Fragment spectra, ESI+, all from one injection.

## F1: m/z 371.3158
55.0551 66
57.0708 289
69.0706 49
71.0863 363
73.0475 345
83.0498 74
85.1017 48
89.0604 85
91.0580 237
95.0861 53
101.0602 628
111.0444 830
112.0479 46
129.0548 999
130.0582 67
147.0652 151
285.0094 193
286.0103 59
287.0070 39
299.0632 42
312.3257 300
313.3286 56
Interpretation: Fragments with one fitting formula: 129.0548 C6H9O3+, 111.0444 C6H7O2+, 101.0602 C5H9O2+, 95.0861 C7H11+, 89.0604 C4H9O2+, 83.0498 C5H7O+, 71.0863 C5H11+. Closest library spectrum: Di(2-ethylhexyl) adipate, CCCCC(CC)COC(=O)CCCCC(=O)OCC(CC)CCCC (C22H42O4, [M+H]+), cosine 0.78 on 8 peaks; too weak to name it. Observed at 2895 s.

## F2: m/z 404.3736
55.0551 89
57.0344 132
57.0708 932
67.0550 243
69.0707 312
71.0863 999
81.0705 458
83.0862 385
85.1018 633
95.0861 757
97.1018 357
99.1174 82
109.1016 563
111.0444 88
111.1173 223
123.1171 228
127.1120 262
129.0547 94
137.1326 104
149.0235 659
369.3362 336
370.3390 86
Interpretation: Fragments with one fitting formula: 137.1326 C10H17+, 127.1120 C8H15O+, 123.1171 C9H15+, 111.1173 C8H15+, 111.0444 C6H7O2+, 109.1016 C8H13+, 99.1174 C7H15+, 97.1018 C7H13+, 95.0861 C7H11+, 85.1018 C6H13+, 83.0862 C6H11+, 81.0705 C6H9+, 71.0863 C5H11+, 69.0707 C5H9+, 67.0550 C5H7+. Observed at 2895 s.

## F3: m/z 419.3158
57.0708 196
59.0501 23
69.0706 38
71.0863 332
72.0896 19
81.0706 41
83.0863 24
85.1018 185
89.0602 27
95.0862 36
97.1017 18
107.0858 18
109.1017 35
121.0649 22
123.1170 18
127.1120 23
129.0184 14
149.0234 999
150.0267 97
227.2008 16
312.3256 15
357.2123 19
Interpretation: Fragments with one fitting formula: 85.1018 C6H13+, 71.0863 C5H11+. Observed at 2895 s.

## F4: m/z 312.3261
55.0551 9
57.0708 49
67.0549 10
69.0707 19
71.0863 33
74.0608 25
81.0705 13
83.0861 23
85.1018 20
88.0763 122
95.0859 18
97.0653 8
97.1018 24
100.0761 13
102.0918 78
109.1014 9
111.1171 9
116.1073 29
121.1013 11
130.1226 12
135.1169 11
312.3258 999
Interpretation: Fragments with one fitting formula: 116.1073 C6H14NO+, 111.1171 C8H15+, 109.1014 C8H13+, 102.0918 C5H12NO+, 100.0761 C5H10NO+, 97.1018 C7H13+, 97.0653 C6H9O+, 95.0859 C7H11+, 88.0763 C4H10NO+, 85.1018 C6H13+, 83.0861 C6H11+, 81.0705 C6H9+, 74.0608 C3H8NO+, 71.0863 C5H11+, 69.0707 C5H9+, 67.0549 C5H7+. Observed at 2896 s.

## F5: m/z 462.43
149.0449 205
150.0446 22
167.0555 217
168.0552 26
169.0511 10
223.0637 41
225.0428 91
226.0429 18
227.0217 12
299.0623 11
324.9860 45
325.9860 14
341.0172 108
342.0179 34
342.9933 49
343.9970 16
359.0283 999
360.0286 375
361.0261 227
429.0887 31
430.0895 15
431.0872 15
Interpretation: Reads as siloxane background ion. Estimated probability 0.95. Observed at 2896 s.

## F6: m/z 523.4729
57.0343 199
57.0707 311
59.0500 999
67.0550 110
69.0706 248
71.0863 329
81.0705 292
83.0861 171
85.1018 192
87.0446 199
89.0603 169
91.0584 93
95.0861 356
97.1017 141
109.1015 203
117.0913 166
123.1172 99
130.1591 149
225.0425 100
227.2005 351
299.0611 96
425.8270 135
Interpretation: Fragments with one fitting formula: 130.1591 C8H20N+, 123.1172 C9H15+, 117.0913 C6H13O2+, 109.1015 C8H13+, 97.1017 C7H13+, 95.0861 C7H11+, 89.0603 C4H9O2+, 87.0446 C4H7O2+, 85.1018 C6H13+, 83.0861 C6H11+, 81.0705 C6H9+, 71.0863 C5H11+, 69.0706 C5H9+, 67.0550 C5H7+, 59.0500 C3H7O+, 57.0343 C3H5O+. Possible markers: 89.0603 (polyethylene glycol unit). Observed at 2896 s.

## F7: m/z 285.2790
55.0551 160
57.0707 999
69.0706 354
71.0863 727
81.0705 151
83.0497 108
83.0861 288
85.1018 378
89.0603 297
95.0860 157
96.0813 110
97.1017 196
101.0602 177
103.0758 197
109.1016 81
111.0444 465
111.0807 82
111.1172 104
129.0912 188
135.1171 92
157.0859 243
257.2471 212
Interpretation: Fragments with one fitting formula: 129.0912 C7H13O2+, 111.1172 C8H15+, 103.0758 C5H11O2+, 101.0602 C5H9O2+, 97.1017 C7H13+, 89.0603 C4H9O2+, 85.1018 C6H13+, 83.0861 C6H11+, 83.0497 C5H7O+, 81.0705 C6H9+, 71.0863 C5H11+, 69.0706 C5H9+. Possible markers: 89.0603 (polyethylene glycol unit). Observed at 2897 s.

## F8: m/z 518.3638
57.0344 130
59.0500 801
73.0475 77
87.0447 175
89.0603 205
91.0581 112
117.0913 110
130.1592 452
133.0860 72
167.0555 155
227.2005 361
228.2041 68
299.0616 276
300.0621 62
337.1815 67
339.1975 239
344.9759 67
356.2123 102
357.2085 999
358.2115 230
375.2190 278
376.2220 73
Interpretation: Fragments with one fitting formula: 130.1592 C8H20N+, 117.0913 C6H13O2+, 89.0603 C4H9O2+, 87.0447 C4H7O2+, 59.0500 C3H7O+. Possible markers: 89.0603 (polyethylene glycol unit). Observed at 2897 s.

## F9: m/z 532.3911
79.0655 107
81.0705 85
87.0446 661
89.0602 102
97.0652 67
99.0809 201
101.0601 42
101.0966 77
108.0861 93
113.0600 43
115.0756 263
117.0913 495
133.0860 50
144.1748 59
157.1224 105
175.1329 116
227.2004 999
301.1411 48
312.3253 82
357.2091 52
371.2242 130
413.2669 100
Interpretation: Fragments with one fitting formula: 144.1748 C9H22N+, 117.0913 C6H13O2+, 115.0756 C6H11O2+, 101.0966 C6H13O+, 99.0809 C6H11O+, 97.0652 C6H9O+, 89.0602 C4H9O2+, 87.0446 C4H7O2+, 81.0705 C6H9+. Observed at 2898 s.

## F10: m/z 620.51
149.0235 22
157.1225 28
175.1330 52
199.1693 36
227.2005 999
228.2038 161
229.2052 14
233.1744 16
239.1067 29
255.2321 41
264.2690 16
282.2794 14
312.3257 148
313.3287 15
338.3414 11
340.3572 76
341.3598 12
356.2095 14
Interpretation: Not annotated. Observed at 2898 s.

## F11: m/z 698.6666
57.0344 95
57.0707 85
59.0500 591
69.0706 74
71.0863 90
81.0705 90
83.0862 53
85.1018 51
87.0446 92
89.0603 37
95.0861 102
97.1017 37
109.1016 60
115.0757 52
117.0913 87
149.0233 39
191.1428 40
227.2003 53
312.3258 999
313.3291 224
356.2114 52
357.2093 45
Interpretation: Fragments with one fitting formula: 117.0913 C6H13O2+, 115.0757 C6H11O2+, 109.1016 C8H13+, 95.0861 C7H11+, 87.0446 C4H7O2+, 85.1018 C6H13+, 83.0862 C6H11+, 81.0705 C6H9+, 71.0863 C5H11+, 69.0706 C5H9+, 59.0500 C3H7O+. Observed at 2898 s.

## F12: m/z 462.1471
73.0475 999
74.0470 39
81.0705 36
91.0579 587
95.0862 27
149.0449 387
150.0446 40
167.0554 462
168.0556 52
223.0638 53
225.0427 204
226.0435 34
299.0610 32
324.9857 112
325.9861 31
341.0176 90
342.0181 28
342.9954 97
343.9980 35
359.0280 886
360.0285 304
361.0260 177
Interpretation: Reads as siloxane background ion. Estimated probability 0.95. Observed at 2900 s.

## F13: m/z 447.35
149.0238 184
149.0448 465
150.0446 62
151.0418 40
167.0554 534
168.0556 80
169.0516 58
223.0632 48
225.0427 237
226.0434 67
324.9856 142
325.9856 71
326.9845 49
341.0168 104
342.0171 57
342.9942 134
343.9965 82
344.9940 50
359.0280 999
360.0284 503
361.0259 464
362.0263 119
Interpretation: Reads as siloxane background ion. Estimated probability 0.95. Observed at 2900 s.

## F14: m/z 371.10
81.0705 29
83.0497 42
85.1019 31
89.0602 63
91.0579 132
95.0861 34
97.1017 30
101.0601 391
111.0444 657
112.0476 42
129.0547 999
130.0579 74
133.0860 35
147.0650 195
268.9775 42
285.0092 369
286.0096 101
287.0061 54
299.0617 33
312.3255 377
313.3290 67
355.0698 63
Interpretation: Fragments with one fitting formula: 111.0444 C6H7O2+, 101.0601 C5H9O2+, 89.0602 C4H9O2+. Observed at 2900 s.

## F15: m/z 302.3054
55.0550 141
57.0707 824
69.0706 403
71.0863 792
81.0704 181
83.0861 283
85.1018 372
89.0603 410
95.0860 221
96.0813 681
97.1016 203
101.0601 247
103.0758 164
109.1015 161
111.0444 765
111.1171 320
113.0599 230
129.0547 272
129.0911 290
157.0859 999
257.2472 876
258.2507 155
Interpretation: Fragments with one fitting formula: 103.0758 C5H11O2+, 101.0601 C5H9O2+, 97.1016 C7H13+, 96.0813 C6H10N+, 95.0860 C7H11+, 89.0603 C4H9O2+, 85.1018 C6H13+, 83.0861 C6H11+, 81.0704 C6H9+, 71.0863 C5H11+, 69.0706 C5H9+, 57.0707 C4H9+, 55.0550 C4H7+. Possible markers: 89.0603 (polyethylene glycol unit). Observed at 2900 s.

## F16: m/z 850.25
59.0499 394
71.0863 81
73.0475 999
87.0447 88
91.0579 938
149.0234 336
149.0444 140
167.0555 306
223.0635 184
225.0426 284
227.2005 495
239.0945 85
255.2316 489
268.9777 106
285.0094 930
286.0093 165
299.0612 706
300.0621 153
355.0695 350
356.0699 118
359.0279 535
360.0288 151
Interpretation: Reads as siloxane background ion. Estimated probability 0.95. Observed at 2901 s.

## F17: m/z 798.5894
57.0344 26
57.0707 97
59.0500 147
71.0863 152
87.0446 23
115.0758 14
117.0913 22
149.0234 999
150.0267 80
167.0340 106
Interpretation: Fragments with one fitting formula: 71.0863 C5H11+, 59.0500 C3H7O+, 57.0707 C4H9+. Observed at 2902 s.

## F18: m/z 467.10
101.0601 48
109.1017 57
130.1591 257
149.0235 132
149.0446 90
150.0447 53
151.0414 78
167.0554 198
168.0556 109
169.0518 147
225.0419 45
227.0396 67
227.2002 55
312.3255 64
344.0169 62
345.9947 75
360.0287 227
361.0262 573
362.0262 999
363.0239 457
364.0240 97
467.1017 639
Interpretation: Fragments with one fitting formula: 169.0518 C9H5N4+, 130.1591 C8H20N+, 109.1017 C8H13+. Observed at 2903 s.

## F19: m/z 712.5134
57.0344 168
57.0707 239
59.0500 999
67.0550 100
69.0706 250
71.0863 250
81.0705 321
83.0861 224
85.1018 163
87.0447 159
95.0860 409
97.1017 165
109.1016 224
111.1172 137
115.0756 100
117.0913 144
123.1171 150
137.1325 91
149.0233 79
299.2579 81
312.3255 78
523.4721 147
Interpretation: Fragments with one fitting formula: 137.1325 C10H17+, 123.1171 C9H15+, 117.0913 C6H13O2+, 115.0756 C6H11O2+, 111.1172 C8H15+, 109.1016 C8H13+, 97.1017 C7H13+, 95.0860 C7H11+, 87.0447 C4H7O2+, 85.1018 C6H13+, 83.0861 C6H11+, 81.0705 C6H9+, 71.0863 C5H11+, 69.0706 C5H9+, 67.0550 C5H7+, 59.0500 C3H7O+, 57.0707 C4H9+. Observed at 2904 s.

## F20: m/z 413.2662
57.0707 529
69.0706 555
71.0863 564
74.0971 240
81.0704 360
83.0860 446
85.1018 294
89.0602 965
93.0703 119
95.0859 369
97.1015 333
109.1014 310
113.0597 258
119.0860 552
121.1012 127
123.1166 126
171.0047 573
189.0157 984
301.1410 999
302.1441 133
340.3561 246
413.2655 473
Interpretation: Fragments with one fitting formula: 121.1012 C9H13+, 119.0860 C9H11+, 109.1014 C8H13+, 97.1015 C7H13+, 95.0859 C7H11+, 93.0703 C7H9+, 89.0602 C4H9O2+, 85.1018 C6H13+, 83.0860 C6H11+, 81.0704 C6H9+, 74.0971 C4H12N+, 71.0863 C5H11+, 69.0706 C5H9+, 57.0707 C4H9+. Possible markers: 89.0602 (polyethylene glycol unit). Observed at 2906 s.

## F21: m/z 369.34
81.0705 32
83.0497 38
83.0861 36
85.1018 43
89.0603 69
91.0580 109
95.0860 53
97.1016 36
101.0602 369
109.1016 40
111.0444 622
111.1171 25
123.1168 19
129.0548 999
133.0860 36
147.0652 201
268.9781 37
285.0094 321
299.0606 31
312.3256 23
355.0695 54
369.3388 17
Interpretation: Fragments with one fitting formula: 129.0548 C6H9O3+, 111.0444 C6H7O2+, 101.0602 C5H9O2+, 95.0860 C7H11+, 89.0603 C4H9O2+. Observed at 2908 s.

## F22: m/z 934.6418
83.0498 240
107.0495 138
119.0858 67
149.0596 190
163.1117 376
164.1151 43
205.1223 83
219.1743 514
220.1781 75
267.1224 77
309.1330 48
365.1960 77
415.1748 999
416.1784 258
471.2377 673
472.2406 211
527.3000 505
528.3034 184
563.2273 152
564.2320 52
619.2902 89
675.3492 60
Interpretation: Fragments with one fitting formula: 119.0858 C9H11+, 107.0495 C7H7O+, 83.0498 C5H7O+. Observed at 2909 s.

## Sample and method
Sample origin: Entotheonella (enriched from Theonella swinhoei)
Acquired on: Q Exactive
Data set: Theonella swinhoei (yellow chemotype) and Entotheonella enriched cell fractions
